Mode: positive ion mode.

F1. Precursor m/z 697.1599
287.0763 100 C12H15O8+
329.2049 7
353.2170 1
431.0966 2
449.0784 56 C13H21O17+
499.1581 1
517.2437 7
535.0556 19 C19H19O18+ loss of C11H14O
679.0947 1
Identity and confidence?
C30H33O19+; most likely C30H32O19 as [M+H]+. No structure assigned. This scan alone may not settle the call. (p = 0.71). RT 2244 s. Energy setting: 35.

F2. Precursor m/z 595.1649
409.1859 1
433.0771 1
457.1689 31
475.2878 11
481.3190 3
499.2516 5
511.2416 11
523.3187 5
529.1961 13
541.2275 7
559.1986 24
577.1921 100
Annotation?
Ion formula probably C27H31O15+. This scan alone may not settle the call. Much of the strong signal is not assigned to this ion. RT 2219 s. Energy setting: 35.

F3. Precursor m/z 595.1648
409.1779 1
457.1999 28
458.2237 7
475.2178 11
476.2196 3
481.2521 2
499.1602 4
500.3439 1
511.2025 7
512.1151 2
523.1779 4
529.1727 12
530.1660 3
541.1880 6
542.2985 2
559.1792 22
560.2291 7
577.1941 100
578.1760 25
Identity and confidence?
Ion formula probably C27H31O15+. This scan alone may not settle the call. Much of the strong signal is not assigned to this ion. RT 2215 s. Energy setting: 35.

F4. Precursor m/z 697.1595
287.0690 100 C19H11O3+
329.0689 7
431.2975 1
449.1057 59
499.2476 2
517.1745 6
535.0314 19
Which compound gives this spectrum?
C30H33O19+; most likely C30H32O19 as [M+H]+. No structure assigned. This scan alone may not settle the call. (p = 0.71). RT 2248 s. Energy setting: 35.

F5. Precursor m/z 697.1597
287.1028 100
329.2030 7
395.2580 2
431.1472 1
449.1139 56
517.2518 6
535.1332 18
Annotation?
Ion formula C30H33O19+; adduct and structure open. This scan alone may not settle the call. Much of the strong signal is not assigned to this ion. RT 2246 s. Energy setting: 35.

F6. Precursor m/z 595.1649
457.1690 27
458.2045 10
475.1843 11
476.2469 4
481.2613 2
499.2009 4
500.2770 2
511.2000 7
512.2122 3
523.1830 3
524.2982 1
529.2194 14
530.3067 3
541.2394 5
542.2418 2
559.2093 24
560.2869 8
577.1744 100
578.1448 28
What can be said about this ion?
Ion formula probably C27H31O15+. This scan alone may not settle the call. Much of the strong signal is not assigned to this ion. RT 2216 s. Energy setting: 35.

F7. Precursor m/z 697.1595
287.0481 100
288.1596 8
329.1937 6
395.1949 1
431.1970 2
449.1124 65 C14H25O16+
450.2249 6
517.1720 7 C26H29O11+ loss of C4H4O8
535.0639 22
536.1161 2
679.1768 1
Which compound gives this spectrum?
C30H33O19+; most likely C30H32O19 as [M+H]+. No structure assigned. Class: Flavonoids. (p = 0.74). RT 2248 s. Energy setting: 35.

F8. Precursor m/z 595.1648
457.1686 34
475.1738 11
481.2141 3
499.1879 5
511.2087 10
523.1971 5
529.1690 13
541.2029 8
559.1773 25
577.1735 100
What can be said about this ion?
Ion formula probably C27H31O15+. This scan alone may not settle the call. Much of the strong signal is not assigned to this ion. RT 2214 s. Energy setting: 35.

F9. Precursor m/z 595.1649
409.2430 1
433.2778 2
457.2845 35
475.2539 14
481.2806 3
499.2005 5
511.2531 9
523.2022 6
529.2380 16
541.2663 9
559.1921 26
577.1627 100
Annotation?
Ion formula probably C27H31O15+. This scan alone may not settle the call. RT 2220 s. Energy setting: 35.

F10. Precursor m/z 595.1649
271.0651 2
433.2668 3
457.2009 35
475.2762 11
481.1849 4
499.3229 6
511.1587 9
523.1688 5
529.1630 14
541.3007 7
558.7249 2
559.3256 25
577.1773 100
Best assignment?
Ion formula probably C27H31O15+. This scan alone may not settle the call. Much of the strong signal is not assigned to this ion. RT 2222 s. Energy setting: 35.

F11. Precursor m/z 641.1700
317.0634 27
359.1597 1
443.1514 1
461.2170 2
479.1171 100 C22H23O12+ loss of C6H10O5
622.7939 1
Identity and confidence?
Ion formula probably C28H33O17+. (p = 0.82). RT 2225 s. Energy setting: 35.
Candidates, with the chance of each: 12% Petunidin 3,5-O-diglucoside, COc1cc(-c2[o+]c3cc(O)cc(OC4OC(CO)C(O)C(O)C4O)c3cc2OC2OC(CO)C(O)C(O)C2O)cc(O)c1O as [M]+; 7% COc1cc(-c2oc3cc(O)cc(O)c3c(=O)c2OC2OC(CO)C(O)C(O)C2O)ccc1OC1OC(O)C(O)C(O)C1CO as [M+H]+; 81% none of these

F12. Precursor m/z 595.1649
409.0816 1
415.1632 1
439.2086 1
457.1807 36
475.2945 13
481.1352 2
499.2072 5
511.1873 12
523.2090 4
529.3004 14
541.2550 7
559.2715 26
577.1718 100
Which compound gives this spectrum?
Ion formula probably C27H31O15+. This scan alone may not settle the call. Much of the strong signal is not assigned to this ion. RT 2217 s. Energy setting: 35.

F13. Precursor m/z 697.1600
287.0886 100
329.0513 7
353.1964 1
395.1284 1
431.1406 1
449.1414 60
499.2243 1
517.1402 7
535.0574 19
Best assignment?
Ion formula probably C30H33O19+. This scan alone may not settle the call. RT 2243 s. Energy setting: 35.

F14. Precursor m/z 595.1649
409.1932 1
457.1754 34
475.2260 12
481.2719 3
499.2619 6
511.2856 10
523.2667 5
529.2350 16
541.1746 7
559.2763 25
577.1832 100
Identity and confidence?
Ion formula probably C27H31O15+. This scan alone may not settle the call. Much of the strong signal is not assigned to this ion. RT 2216 s. Energy setting: 35.

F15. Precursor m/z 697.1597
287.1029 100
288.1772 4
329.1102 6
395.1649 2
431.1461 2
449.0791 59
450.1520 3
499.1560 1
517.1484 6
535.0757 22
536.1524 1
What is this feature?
Ion formula probably C30H33O19+. This scan alone may not settle the call. Much of the strong signal is not assigned to this ion. RT 2247 s. Energy setting: 35.

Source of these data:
Listed for the study as a whole: Petroselinum crispum, blank sample
Mass spectrometer: LTQ-FT (Thermo Fisher Scientific)
This injection: organism: Petroselinum crispum; treatment: cultivation shelf grown, 34S labeled; cultivar: Paramount; tissue: shoot
Study: LC-MS analysis of parsley
Repository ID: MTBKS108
